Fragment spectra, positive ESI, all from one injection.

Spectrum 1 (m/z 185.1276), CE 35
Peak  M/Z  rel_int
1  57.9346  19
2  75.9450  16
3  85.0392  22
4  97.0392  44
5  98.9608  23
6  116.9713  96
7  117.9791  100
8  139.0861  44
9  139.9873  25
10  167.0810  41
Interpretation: Best ion formula, uncertain: C9H17N2O2+. A better scan would help confirm this. Much of the strong signal is not assigned to this ion. The spectrum may be mixed. Elutes at 2.9 min.

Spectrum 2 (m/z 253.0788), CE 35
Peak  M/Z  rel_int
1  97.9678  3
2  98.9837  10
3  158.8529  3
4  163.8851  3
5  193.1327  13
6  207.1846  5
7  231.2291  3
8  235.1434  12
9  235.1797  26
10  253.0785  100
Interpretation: The ion is C9H14N2NaO5+. Another ion of the same compound would help confirm this. Elutes at 2.9 min.

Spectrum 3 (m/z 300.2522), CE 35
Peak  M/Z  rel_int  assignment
1  67.0538  6  C5H7+
2  69.0695  8  C5H9+
3  89.0592  28
4  100.1114  6  C6H14N+
5  133.0854  19
6  264.2676  5
7  282.2417  23  C17H32NO2+
8  282.2783  39
9  283.1740  14
10  300.2523  100  C17H34NO3+ precursor
Interpretation: Ion C17H34NO3+, likely [M+H]+ of C17H33NO3; structure open. Elutes at 2.9 min.

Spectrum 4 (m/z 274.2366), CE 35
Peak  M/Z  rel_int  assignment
1  56.0492  11  C3H6N+
2  62.0881  8
3  70.0647  9  C4H8N+
4  168.1379  11
5  171.2134  7
6  200.1640  9  C11H22NO2+
7  238.2159  14  C15H28NO+
8  256.2262  56  C15H30NO2+
9  256.2620  8
10  274.2368  100  C15H32NO3+ precursor
Interpretation: Ion C15H32NO3+, likely [M+H]+ of C15H31NO3; structure open. Elutes at 2.9 min.

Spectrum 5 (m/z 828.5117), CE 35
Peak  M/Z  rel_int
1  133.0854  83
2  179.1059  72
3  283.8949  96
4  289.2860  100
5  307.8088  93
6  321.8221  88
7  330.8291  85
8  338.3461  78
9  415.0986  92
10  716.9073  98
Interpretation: Best ion formula, uncertain: C36H78NO19+. A better scan would help confirm this. Much of the strong signal is not assigned to this ion. Elutes at 2.9 min.

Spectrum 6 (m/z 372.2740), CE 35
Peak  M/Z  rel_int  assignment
1  72.0805  8  C4H10N+
2  86.0596  55  C4H8NO+
3  173.1166  8  C9H17O3+
4  186.1482  15  C10H20NO2+
5  211.1321  12  C12H19O3+
6  242.1738  8  C13H24NO3+
7  244.1531  10  C12H22NO4+
8  293.2100  11  C18H29O3+
9  354.2638  13
10  372.2739  100  C20H38NO5+ precursor
Interpretation: Best ion formula, uncertain: C20H38NO5+. A better scan would help confirm this. Elutes at 3.0 min.

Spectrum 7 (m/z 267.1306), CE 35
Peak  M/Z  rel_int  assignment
1  81.0443  5  C4H5N2+
2  95.0599  2  C5H7N2+
3  98.9837  5
4  123.0546  27  C6H7N2O+
5  141.0653  8  C6H9N2O2+
6  207.0983  3  C10H16NaO3+
7  207.1483  8
8  224.1254  2  C10H19NNaO3+
9  249.1588  15
10  267.1306  100  C11H20N2NaO4+ precursor
Interpretation: Best ion formula, uncertain: C11H20N2NaO4+. A better scan would help confirm this. Elutes at 3.0 min.

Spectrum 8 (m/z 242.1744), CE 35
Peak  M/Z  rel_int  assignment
1  55.0540  8  C4H7+
2  70.0649  19  C4H8N+
3  83.0852  9  C6H11+
4  84.0440  12  C4H6NO+
5  86.0961  21  C5H12N+
6  95.0851  8  C7H11+
7  182.1532  45  C11H20NO+
8  182.1896  100
9  197.1276  13
10  242.1741  62  C13H24NO3+ precursor
Interpretation: Best ion formula, uncertain: C13H24NO3+. The spectrum may be mixed. Elutes at 3.0 min.

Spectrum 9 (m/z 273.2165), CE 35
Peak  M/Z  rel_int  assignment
1  57.0696  2  C4H9+
2  71.0851  3  C5H11+
3  88.1117  3  C5H14N+
4  95.0849  5  C7H11+
5  98.0959  2  C6H12N+
6  147.8114  2
7  152.8045  2
8  203.1388  2  C9H19N2O3+
9  255.2060  4  C14H27N2O2+
10  273.2161  100  C14H29N2O3+ precursor
Interpretation: Best ion formula, uncertain: C14H29N2O3+. Elutes at 3.0 min.
Possible structures for C14H28N2O3 [M+H]+ (probability): 2-hydroxy-N,N'-dipentylbutanediamide, CCCCCNC(=O)CC(O)C(=O)NCCCCC, p=16% | something else, p=84%

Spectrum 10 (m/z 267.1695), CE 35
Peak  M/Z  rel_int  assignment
1  69.0443  81  C3H5N2+
2  72.9391  6
3  84.0290  5
4  98.9837  17
5  123.0547  17  C6H7N2O+
6  141.0650  9  C6H9N2O2+
7  207.1484  13  C12H19N2O+
8  222.8520  5
9  249.1588  27  C14H21N2O2+
10  267.1694  100  C14H23N2O3+ precursor
Interpretation: Best ion formula, uncertain: C14H23N2O3+. The spectrum may be mixed. Elutes at 3.0 min.

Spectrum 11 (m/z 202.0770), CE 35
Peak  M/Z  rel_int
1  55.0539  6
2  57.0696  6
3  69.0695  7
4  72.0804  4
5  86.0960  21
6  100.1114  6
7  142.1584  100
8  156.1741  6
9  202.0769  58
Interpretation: No formula scored well. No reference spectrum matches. The spectrum may be mixed. Elutes at 3.1 min.

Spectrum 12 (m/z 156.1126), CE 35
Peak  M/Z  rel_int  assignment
1  53.9283  18
2  58.0648  55  C3H8N+
3  70.0411  19
4  111.0912  54  C6H11N2+
5  113.0488  22
6  156.1125  100  C7H14N3O+ precursor
Interpretation: Ion C7H14N3O+, likely [M+H]+ of C7H13N3O; structure open. Elutes at 3.1 min.

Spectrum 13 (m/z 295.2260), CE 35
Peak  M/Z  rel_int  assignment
1  67.0538  32  C5H7+
2  81.0331  26  C5H5O+
3  81.0695  31  C6H9+
4  84.0441  22
5  93.0695  23  C7H9+
6  95.0852  24  C7H11+
7  107.0850  31  C8H11+
8  151.1109  39  C10H15O+
9  277.2156  100  C18H29O2+
10  295.2252  36  C18H31O3+ precursor
Interpretation: Tentatively the lipid FA 18:2;O2 (C18H32O4, [M+H-H2O]+). Elutes at 3.1 min.

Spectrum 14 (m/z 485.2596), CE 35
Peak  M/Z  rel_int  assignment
1  84.0440  19  C4H6NO+
2  86.0960  33  C5H12N+
3  132.1013  40  C6H14NO2+
4  141.0652  4
5  197.1276  50  C10H17N2O2+
6  225.1223  6  C11H17N2O3+
7  243.1329  100  C11H19N2O4+
Interpretation: Best ion formula, uncertain: C22H37N4O8+. Elutes at 3.1 min.

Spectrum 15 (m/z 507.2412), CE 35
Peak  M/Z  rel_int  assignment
1  265.1147  100  C11H18N2NaO4+
Interpretation: Best ion formula, uncertain: C22H36N4NaO8+. Elutes at 3.1 min.

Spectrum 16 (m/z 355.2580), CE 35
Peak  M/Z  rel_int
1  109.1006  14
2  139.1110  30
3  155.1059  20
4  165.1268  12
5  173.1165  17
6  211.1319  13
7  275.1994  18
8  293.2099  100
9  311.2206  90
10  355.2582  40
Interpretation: No formula scored well. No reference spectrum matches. Elutes at 3.2 min.

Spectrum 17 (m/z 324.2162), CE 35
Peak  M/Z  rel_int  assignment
1  123.0672  7
2  136.0750  7  C8H10NO+
3  204.1374  16  C13H18NO+
4  260.1998  6  C17H26NO+
5  261.2035  4
6  288.1947  57  C18H26NO2+
7  289.1981  36
8  306.2052  79  C18H28NO3+
9  307.2086  100
10  324.2157  84  C18H30NO4+ precursor
Interpretation: Ion C18H30NO4+, likely [M+H]+ of C18H29NO4; structure open. Elutes at 3.2 min.
Possible structures for C18H29NO4 [M+H]+ (probability): Cc1nc(CCCCCCC(O)CCCCC(=O)O)ccc1O (in silico), p=15% | something else, p=85%

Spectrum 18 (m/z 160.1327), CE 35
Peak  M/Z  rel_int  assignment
1  53.9507  7
2  55.9239  7
3  59.0488  57  C3H7O+
4  92.0522  13
5  93.0362  12
6  98.0959  9  C6H12N+
7  99.0630  8
8  101.0592  100  C5H9O2+
9  111.8481  8
10  160.1324  21  C8H18NO2+ precursor
Interpretation: [M]+ of C8H18NO2; best candidate, uncertain: Carpronium, COC(=O)CCC[N+](C)(C)C. Elutes at 3.2 min.
Possible structures for C8H18NO2 [M]+ (probability): Carpronium, COC(=O)CCC[N+](C)(C)C, p=53% | methacholine, CC(=O)OC(C)C[N+](C)(C)C, p=4% | something else, p=43%

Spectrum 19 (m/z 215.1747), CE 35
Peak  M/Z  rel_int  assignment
1  55.0539  11  C4H7+
2  82.0647  8  C5H8N+
3  91.0912  5
4  92.0342  5
5  93.0120  5
6  96.0804  9  C6H10N+
7  100.0753  7  C5H10NO+
8  106.1042  5
9  124.0748  6
10  215.1746  100  C11H23N2O2+ precursor
Interpretation: Best ion formula, uncertain: C11H23N2O2+. Elutes at 3.2 min.

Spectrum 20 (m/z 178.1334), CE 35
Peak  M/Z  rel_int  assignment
1  58.0648  3  C3H8N+
2  62.9836  2
3  88.0211  4
4  91.0537  5  C7H7+
5  119.0484  3
6  134.0963  2  C9H12N+
7  135.0911  3  C8H11N2+
8  178.1331  100  C10H16N3+ precursor
Interpretation: Ion C10H16N3+, likely [M+H]+ of C10H15N3; structure open. Elutes at 3.3 min.
Possible structures for C10H15N3 [M+H]+ (probability): Bethanidine, CN=C(NC)NCc1ccccc1, p=11% | 1-methyl-5-(2-methylpyrazol-3-yl)-3,6-dihydro-2H-pyridine, CN1CCC=C(c2ccnn2C)C1, p=3% | something else, p=86%

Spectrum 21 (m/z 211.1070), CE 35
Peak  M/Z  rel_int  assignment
1  55.0131  4
2  55.0540  10  C4H7+
3  69.0443  100  C3H5N2+
4  70.0647  22  C4H8N+
5  102.1289  4
6  112.0751  15  C6H10NO+
7  140.0702  9  C7H10NO2+
8  149.0367  4
9  157.8482  4
10  167.1311  4
Interpretation: Best ion formula, uncertain: C10H15N2O3+. The spectrum may be mixed. Elutes at 3.3 min.

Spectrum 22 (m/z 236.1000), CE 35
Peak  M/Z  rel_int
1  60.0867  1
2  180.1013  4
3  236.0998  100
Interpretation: Best ion formula, uncertain: C9H15N3NaO3+. A better scan would help confirm this. Elutes at 3.3 min.

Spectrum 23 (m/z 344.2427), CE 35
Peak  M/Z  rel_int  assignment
1  89.0592  100
2  133.0854  42
3  177.1115  22
4  186.1481  14  C10H20NO2+
5  225.1206  10
6  240.2314  21  C15H30NO+
7  241.2348  69
8  326.2317  38  C18H32NO4+
9  327.2002  25
10  344.2425  26  C18H34NO5+ precursor
Interpretation: The ion is C18H34NO5+. A better scan would help confirm this. The spectrum may be mixed. Elutes at 3.3 min.

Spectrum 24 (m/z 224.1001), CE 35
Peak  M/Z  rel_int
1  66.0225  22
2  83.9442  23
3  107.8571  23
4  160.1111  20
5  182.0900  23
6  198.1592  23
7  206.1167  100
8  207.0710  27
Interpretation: No formula scored well. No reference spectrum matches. The spectrum may be mixed. Elutes at 3.3 min.

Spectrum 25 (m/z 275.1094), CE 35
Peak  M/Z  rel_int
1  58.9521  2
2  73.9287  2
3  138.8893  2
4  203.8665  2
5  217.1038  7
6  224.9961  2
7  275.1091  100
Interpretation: Best ion formula, uncertain: C10H20NaO7+. A better scan would help confirm this. Elutes at 3.3 min.

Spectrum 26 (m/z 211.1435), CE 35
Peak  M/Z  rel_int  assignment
1  55.0540  10  C4H7+
2  69.0443  100  C3H5N2+
3  85.0127  4
4  112.0752  6  C6H10NO+
5  122.9881  4
6  211.1433  58  C11H19N2O2+ precursor
Interpretation: [M+H]+ of C11H18N2O2, probably 8-imidazol-1-yloctanoic acid, O=C(O)CCCCCCCn1ccnc1. Elutes at 3.3 min.
Possible structures for C11H18N2O2 [M+H]+ (probability): 8-imidazol-1-yloctanoic acid, O=C(O)CCCCCCCn1ccnc1, p=76% | something else, p=24%

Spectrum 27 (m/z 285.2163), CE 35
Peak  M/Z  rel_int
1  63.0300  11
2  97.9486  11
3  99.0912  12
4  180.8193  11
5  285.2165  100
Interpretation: Best ion formula, uncertain: C15H29N2O3+. A better scan would help confirm this. Elutes at 3.3 min.

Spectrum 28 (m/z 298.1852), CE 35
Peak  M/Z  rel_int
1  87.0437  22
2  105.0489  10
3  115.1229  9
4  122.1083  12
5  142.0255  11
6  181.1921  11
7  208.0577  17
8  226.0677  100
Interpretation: The ion is C12H28NO7+. A better scan would help confirm this. The spectrum may be mixed. Elutes at 3.4 min.

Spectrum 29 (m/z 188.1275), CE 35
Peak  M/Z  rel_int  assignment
1  55.0539  9  C4H7+
2  86.0595  21  C4H8NO+
3  98.0958  3
4  112.0751  4  C6H10NO+
5  127.0985  6
6  142.1219  100  C8H16NO+
7  188.1273  26  C9H18NO3+ precursor
Interpretation: Likely 4-methyl-2-(2-oxopropylamino)pentanoic acid, CC(=O)CNC(CC(C)C)C(=O)O or a close isomer (C9H17NO3, [M+H]+). Elutes at 3.4 min.
Possible structures for C9H17NO3 [M+H]+ (probability): 4-methyl-2-(2-oxopropylamino)pentanoic acid, CC(=O)CNC(CC(C)C)C(=O)O, p=73% | CC(C)CC(NC(C)C=O)C(=O)O, p=6% | something else, p=21%

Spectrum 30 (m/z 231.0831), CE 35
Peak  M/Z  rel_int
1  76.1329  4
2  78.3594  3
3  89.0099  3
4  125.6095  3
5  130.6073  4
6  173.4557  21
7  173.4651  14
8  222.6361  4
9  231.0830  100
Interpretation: The ion is C8H16NaO6+. Another ion of the same compound would help confirm this. Elutes at 3.4 min.

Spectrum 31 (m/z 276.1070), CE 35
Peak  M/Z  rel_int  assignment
1  84.0440  7  C4H6NO+
2  96.0439  14  C5H6NO+
3  97.0279  4
4  98.0596  8  C5H8NO+
5  109.0277  4  C6H5O2+
6  126.0543  16  C6H8NO2+
7  138.0543  100  C7H8NO2+
8  144.0648  22  C6H10NO3+
9  168.0648  9  C8H10NO3+
10  186.0754  6  C8H12NO4+
Interpretation: [M+H-H2O]+ of C11H19NO8; best candidate, uncertain: N-Acetylmuramic Acid, CC(=O)NC1C(O)OC(CO)C(O)C1OC(C)C(=O)O. Elutes at 3.4 min.
Possible structures (probability): N-Acetylmuramic Acid, CC(=O)NC1C(O)OC(CO)C(O)C1OC(C)C(=O)O as [M+H-H2O]+, p=67% | CC(O)=NC1C2OCC(O2)C(O)C1OC(C)C(=O)O as [M+H]+, p=13% | something else, p=20%

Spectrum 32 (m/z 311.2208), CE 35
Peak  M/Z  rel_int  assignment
1  59.0600  90
2  67.0538  43  C5H7+
3  69.0694  41  C5H9+
4  79.0539  30  C6H7+
5  81.0695  37  C6H9+
6  95.0488  30  C6H7O+
7  95.0851  38  C7H11+
8  109.1003  36  C8H13+
9  165.1269  42  C11H17O+
10  293.2102  100  C18H29O3+
Interpretation: Best ion formula, uncertain: C18H31O4+. Elutes at 3.4 min.

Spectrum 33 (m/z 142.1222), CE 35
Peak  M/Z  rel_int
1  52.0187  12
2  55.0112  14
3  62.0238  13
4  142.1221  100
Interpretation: The ion is C8H16NO+. Elutes at 3.4 min.

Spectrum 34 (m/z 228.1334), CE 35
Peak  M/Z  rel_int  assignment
1  53.0598  12
2  55.0538  17  C4H7+
3  60.0440  12  C2H6NO+
4  70.0647  100  C4H8N+
5  115.0860  46  C5H11N2O+
6  115.8386  12
7  157.1076  14
Interpretation: Best ion formula, uncertain: C10H18N3O3+. The spectrum may be mixed. Elutes at 3.4 min.

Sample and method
Species: Homo sapiens
Instrument: Obitrap ID-X Tribrid
Decomposition stage: Skeletonised
Clinical group: deceased body donor
Time: 872 days post-mortem
Method: HILIC, positive ESI, metabolomics
Material: tibial bone
Title: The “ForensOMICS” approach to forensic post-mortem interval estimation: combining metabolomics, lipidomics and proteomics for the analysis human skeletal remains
